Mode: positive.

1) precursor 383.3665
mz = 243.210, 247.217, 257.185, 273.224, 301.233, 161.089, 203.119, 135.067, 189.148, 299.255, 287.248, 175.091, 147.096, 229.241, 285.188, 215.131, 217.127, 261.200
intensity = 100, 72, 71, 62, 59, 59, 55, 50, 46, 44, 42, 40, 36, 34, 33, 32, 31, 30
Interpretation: Ion formula probably C28H47+. Some main peaks are unassigned, so the spectrum may be mixed. Eluted at 14.9 min.

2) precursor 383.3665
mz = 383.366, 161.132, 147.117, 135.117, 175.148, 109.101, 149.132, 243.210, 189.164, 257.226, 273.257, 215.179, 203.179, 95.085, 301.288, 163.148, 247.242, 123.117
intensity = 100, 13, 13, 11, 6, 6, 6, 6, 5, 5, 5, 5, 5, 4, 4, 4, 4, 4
ion = C28H47+ precursor, C12H17+, C11H15+, C10H15+, C13H19+, C8H13+, C11H17+, C18H27+, C14H21+, C19H29+, C20H33+, C16H23+, C15H23+, C7H11+, C22H37+ loss of C6H10, C12H19+, C18H31+, C9H15+
Interpretation: Ion formula C28H47+; adduct and structure open. Confidence 1.00. Eluted at 14.9 min.
Chance of each structure: Campesterol, CC(C)C(C)CCC(C)C1CCC2C3CC=C4CC(O)CCC4(C)C3CCC12C as [M+H-H2O]+: 0.30; 6alpha-hydroxycampestanol, CC(C)C(C)CCC(C)C1CCC2C3CC(O)C4CC(O)CCC4(C)C3CCC12C as [M+H-2H2O]+: 0.04; something else: 0.66

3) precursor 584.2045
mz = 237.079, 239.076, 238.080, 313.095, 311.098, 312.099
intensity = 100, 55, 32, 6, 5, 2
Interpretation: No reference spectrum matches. Ranked ion formulas (unconfirmed): C29H34N3O8S+, score 0.15. Eluted at 14.9 min.

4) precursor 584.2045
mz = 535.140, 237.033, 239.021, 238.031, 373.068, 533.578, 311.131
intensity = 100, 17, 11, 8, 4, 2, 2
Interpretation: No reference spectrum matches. Ranked ion formulas (unconfirmed): C29H34N3O8S+, score 0.13. Eluted at 14.9 min.

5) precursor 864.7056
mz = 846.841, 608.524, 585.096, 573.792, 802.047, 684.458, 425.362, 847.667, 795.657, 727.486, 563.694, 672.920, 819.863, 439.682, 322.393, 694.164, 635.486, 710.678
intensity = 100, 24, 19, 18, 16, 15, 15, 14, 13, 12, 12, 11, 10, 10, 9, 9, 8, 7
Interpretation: Ion formula probably C55H94NO6+. Some main peaks are unassigned, so the spectrum may be mixed. Eluted at 15.0 min.

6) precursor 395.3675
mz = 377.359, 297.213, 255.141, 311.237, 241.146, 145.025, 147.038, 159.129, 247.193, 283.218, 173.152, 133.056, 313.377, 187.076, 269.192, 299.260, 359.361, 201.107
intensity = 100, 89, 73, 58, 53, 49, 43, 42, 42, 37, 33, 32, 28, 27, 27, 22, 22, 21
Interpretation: Ion formula probably C29H47+. This scan alone may not settle the call. Some main peaks are unassigned, so the spectrum may be mixed. Eluted at 15.0 min.

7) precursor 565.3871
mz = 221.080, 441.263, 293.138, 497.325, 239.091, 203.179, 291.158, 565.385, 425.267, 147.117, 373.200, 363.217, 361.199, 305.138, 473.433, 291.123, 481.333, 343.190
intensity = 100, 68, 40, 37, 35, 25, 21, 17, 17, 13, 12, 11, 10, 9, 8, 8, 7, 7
ion = C12H13O4+, C27H37O5+, C16H21O5+, C31H45O5+ loss of C5H8, C12H15O5+, C15H23+, C17H23O4+, C36H53O5+ precursor, C27H37O4+, C11H15+, C22H29O5+, C21H31O5+, C21H29O5+, C17H21O5+, -, -, -, C21H27O4+
Interpretation: Ion C36H53O5+, likely [M+H]+ of C36H52O5; structure open. Confidence 0.81. Eluted at 15.0 min.
Chance of each structure for C36H52O5 [M+H]+: CCC(C)C(=O)C12C(=O)C3=C(OC(C)(C)C4OC34)C(CC=C(C)C)(CC(CC=C(C)C)C1(C)CCC=C(C)C)C2=O (in silico): 0.14; something else: 0.86

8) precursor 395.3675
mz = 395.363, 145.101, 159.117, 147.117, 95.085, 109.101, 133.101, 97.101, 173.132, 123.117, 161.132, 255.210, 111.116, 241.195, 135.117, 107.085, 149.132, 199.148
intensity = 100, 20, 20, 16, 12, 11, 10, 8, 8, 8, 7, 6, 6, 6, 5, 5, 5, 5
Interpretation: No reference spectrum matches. Ranked ion formulas (unconfirmed): C29H47+, score 0.61. Under C29H47+: fragment formulas: 255.210 C19H27+, 241.195 C18H25+, 199.148 C15H19+, 173.132 C13H17+, 161.132 C12H17+, 159.117 C12H15+, 149.132 C11H17+, 147.117 C11H15+, 145.101 C11H13+, 135.117 C10H15+, 133.101 C10H13+, 123.117 C9H15+, 111.116 C8H15+, 109.101 C8H13+, 107.085 C8H11+, 97.101 C7H13+, 95.085 C7H11+. Eluted at 15.0 min.

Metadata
Source given for the study: soil microbial community
Acquired on: LTQ Orbitrap Velos Pro
Treatment: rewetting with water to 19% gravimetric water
Material: arid grassland soil
Time: 20 min after wet-up
Method: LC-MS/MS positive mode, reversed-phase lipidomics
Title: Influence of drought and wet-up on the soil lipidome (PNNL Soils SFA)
